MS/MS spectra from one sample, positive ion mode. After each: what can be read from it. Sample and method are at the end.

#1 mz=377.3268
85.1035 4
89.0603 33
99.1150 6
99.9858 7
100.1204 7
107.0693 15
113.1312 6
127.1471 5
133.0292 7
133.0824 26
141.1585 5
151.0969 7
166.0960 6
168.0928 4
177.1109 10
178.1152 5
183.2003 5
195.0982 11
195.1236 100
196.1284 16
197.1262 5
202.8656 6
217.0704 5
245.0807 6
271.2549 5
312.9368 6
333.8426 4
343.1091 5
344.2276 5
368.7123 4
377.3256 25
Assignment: Tentative composition C21H45O5+. A better scan would help confirm this. RT 397 s.

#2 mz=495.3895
80.0551 4
85.0995 19
87.0429 9 C4H7O2+
89.0590 91 C4H9O2+
90.0618 5
107.0727 6
113.1340 6
117.0932 7
124.0789 7
127.1488 9 C9H19+
133.0861 100 C6H13O3+
134.0866 6
169.1964 17
177.0880 6
177.1125 33 C8H17O4+
199.1244 5
213.2217 13 C14H29O+
214.2265 6
221.1338 14
239.1471 10
240.1108 6
248.9865 4
250.1165 5
257.2517 18
258.2600 11
265.1600 8
283.1797 12
284.1733 7
301.2750 21
327.2004 23 C14H31O8+
395.2278 13
407.3395 7
408.3440 5
442.2690 5
492.6978 5
495.3904 55 C26H55O8+ precursor
Assignment: Tentative composition C26H55O8+. This ion alone may not settle the call. RT 386 s.

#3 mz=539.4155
85.1023 13
87.0444 7 C4H7O2+
89.0596 97 C4H9O2+
90.0630 8
99.1158 5 C7H15+
113.1325 11 C8H17+
117.0892 5
131.0687 6
133.0849 100 C6H13O3+
134.0892 10
136.1109 4
169.1935 7
177.1129 37
199.1210 7
205.0199 4
213.1862 4
213.2184 14
221.1383 16 C10H21O5+
257.2487 26
258.2495 5
265.1679 7
283.1766 9
301.2769 19
309.1869 8
327.1867 4
329.2158 5
347.1628 4
371.2281 27 C16H35O9+
372.1924 5
396.2419 4
407.3327 5
451.3648 7
500.1477 4
530.3390 4
534.6661 4
539.4157 76 C28H59O9+ precursor
Assignment: C28H59O9+; most likely C28H58O9 as [M+H]+. No structure assigned. This ion alone may not settle the call. RT 385 s.

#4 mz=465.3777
89.0598 75
99.1192 7
101.0712 4
111.0866 5
113.1320 11 C8H17+
127.1450 8
127.1611 5
131.0780 6
133.0848 57
167.1054 4
175.0951 4
177.1103 28
183.2099 4
195.1229 6 C8H19O5+
220.9931 4
221.1343 10
227.2395 5
239.1477 11 C10H23O6+
256.0300 6
267.1752 4
271.2638 6 C17H35O2+
283.1757 100 C12H27O7+
284.1801 15
285.1909 4
303.1003 4
315.2630 4
357.6565 3
377.3241 4
390.2509 5
409.7188 4
421.3426 4
425.2755 5
448.3223 4
463.2101 4
463.3180 5
465.3731 35 C25H53O7+ precursor
Assignment: C25H53O7+; most likely C25H52O7 as [M+H]+. No structure assigned. A better scan would help confirm this. RT 401 s.
Candidates for C25H52O7 [M+H]+, with the chance of each: CCCCCCCCCCCCCOCCOCCOCCOCCOCCOCCO, p=31% | CCCCCCCC(CCCCC)OCCOCCOCCOCCOCCOCCO, p=3% | CCCCCCC(CCCCC)COCCOCCOCCOCCOCCOCCO, p=3% | CCCCCCCCC(CCCC)OCCOCCOCCOCCOCCOCCO, p=3% | CCCCCCCOCCOCCOCCOCCOCCOCCOCCCCCC, p=3% | other, p=57%

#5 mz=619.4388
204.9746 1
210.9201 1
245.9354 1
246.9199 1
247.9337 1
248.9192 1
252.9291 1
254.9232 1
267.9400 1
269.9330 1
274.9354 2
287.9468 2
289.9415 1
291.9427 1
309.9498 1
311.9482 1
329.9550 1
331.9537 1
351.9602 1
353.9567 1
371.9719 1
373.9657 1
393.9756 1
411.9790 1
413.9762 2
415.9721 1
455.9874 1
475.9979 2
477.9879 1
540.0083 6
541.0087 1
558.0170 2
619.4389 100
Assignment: Tentative composition C31H64NaO10+. This ion alone may not settle the call. RT 390 s.

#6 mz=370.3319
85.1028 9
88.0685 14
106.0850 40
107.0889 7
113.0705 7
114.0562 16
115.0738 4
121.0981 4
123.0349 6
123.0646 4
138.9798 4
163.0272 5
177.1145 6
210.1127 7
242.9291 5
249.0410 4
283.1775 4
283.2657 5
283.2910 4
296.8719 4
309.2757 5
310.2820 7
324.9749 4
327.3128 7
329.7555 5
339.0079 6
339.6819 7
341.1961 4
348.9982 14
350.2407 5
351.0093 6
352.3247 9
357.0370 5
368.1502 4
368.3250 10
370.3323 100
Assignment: Tentative composition C22H44NO3+. RT 399 s.

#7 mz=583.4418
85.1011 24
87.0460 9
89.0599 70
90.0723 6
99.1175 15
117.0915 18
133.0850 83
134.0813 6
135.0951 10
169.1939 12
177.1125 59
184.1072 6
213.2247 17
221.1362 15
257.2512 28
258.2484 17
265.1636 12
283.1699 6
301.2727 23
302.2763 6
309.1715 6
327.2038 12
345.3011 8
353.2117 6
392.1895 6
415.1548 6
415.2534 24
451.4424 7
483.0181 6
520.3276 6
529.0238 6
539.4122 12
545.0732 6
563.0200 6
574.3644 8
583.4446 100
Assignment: Candidate ion formulas, none certain: C30H63O10+, score 0.65. Top candidate: [M+H]+ of C30H62O10. If C30H63O10+: peaks explained: 539.4122 C28H59O9+, 415.2534 C18H39O10+, 301.2727 C18H37O3+, 283.1699 C19H23O2+, 265.1636 C12H25O6+, 177.1125 C8H17O4+, 169.1939 C12H25+, 133.0850 C6H13O3+, 117.0915 C6H13O2+, 99.1175 C7H15+, 89.0599 C4H9O2+, 85.1011 C6H13+. RT 385 s.

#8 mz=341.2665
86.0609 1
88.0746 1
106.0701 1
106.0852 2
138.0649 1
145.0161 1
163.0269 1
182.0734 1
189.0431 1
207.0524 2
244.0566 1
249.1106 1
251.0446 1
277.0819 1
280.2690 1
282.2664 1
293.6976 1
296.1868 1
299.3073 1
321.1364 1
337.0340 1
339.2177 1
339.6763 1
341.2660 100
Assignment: Ion formula C18H38NaO4+; adduct and structure open. This ion alone may not settle the call. RT 390 s.

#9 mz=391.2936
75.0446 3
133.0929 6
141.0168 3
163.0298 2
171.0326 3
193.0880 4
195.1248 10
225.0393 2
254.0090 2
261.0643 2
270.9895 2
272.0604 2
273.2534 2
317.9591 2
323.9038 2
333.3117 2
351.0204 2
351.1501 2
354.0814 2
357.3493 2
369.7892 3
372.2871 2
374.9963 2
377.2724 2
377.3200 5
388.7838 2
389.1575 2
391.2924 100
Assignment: Tentative composition C21H40N2NaO3+. This ion alone may not settle the call. RT 400 s.

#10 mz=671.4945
89.0590 85 C4H9O2+
113.1327 14 C8H17+
117.0906 32 C6H13O2+
125.1306 8
133.0843 80
175.1059 8
177.1117 39 C8H17O4+
213.2210 10 C14H29O+
221.1340 26
257.2455 32
265.1650 22 C12H25O6+
283.1744 8 C12H27O7+
283.2944 7
301.2720 35 C18H37O3+
309.1889 13 C14H29O7+
310.1761 7
327.2057 12
340.2076 8
353.2304 11 C20H33O5+
355.7251 8
363.2109 11
397.2377 19
407.3372 10 C22H47O6+
461.7548 8
482.2529 8
487.0750 7
495.3935 12
503.3073 19 C22H47O12+
521.4809 9
583.4408 9 C30H63O10+ loss of C4H8O2
606.4300 14
627.4922 9
641.0107 7
669.3933 7
669.4584 14
671.4932 100 C34H71O12+ precursor
Assignment: C34H71O12+; most likely C34H70O12 as [M+H]+. No structure assigned. Likely class: Organooxygen compounds. RT 384 s.
Candidates for C34H70O12 [M+H]+, with the chance of each: CCCCCCCCCCCCOCCOCCOCCOCCOCCOCCOCCOCCOCCOCCOCCO, p=43% | CCCCCCCOCCOCCOCCOCCOCCOCCOCCOCCOCCOCCOCCOCCCCC, p=8% | CCCCCCCCCOCCOCCOCCOCCOCCOCCOCCOCCOCCOCCOCCOCCC, p=3% | other, p=46%

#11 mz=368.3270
113.0704 73 C5H9N2O+
114.0732 7
130.0970 87 C5H12N3O+
131.1000 7
282.2789 5 C18H36NO+ loss of C3H6N2O
283.2777 2
366.3016 3
368.3281 100 C21H42N3O2+ precursor
Assignment: Tentative composition C21H42N3O2+. This ion alone may not settle the call. RT 389 s.

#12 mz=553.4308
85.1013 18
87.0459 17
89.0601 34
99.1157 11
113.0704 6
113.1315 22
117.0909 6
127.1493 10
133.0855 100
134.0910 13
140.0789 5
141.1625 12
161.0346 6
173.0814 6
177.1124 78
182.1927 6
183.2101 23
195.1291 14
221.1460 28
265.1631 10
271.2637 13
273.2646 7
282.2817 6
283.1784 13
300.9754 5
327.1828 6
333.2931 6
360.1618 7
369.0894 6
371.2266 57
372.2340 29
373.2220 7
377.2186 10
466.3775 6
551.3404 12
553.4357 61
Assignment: Candidate ion formulas, none certain: C29H61O9+, score 0.51. Top candidate: [M+H]+ of C29H60O9. If C29H61O9+: assigned ions: 371.2266 C16H35O9+, 271.2637 C17H35O2+, 265.1631 C12H25O6+, 183.2101 C13H27+, 177.1124 C8H17O4+, 173.0814 C8H13O4+, 133.0855 C6H13O3+, 117.0909 C6H13O2+, 113.1315 C8H17+, 99.1157 C7H15+, 89.0601 C4H9O2+, 85.1013 C6H13+. RT 399 s.

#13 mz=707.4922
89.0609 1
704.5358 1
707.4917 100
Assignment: Tentative composition C35H72NaO12+. This ion alone may not settle the call. RT 397 s.

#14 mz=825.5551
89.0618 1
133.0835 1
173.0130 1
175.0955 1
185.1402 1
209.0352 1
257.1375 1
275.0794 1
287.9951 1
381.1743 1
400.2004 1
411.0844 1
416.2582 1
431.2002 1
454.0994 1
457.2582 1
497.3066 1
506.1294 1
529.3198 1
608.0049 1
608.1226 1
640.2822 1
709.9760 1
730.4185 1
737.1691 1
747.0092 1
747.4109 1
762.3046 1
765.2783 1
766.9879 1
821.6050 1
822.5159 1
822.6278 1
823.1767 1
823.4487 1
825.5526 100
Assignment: Tentative composition C40H82NaO15+. This ion alone may not settle the call. RT 382 s.

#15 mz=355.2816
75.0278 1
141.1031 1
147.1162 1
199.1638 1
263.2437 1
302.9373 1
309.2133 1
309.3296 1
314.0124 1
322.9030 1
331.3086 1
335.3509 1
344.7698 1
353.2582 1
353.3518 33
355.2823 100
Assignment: Ion formula C19H40NaO4+; adduct and structure open. This ion alone may not settle the call. RT 396 s.

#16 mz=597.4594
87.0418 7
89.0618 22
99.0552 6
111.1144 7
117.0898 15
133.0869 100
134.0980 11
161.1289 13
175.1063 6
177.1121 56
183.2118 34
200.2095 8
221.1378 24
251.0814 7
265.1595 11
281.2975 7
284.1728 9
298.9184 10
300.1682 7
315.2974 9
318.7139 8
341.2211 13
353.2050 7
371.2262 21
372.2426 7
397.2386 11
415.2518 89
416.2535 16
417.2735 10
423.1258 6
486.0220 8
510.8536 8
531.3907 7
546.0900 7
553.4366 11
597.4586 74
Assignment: Tentative composition C31H65O10+. A better scan would help confirm this. RT 398 s.
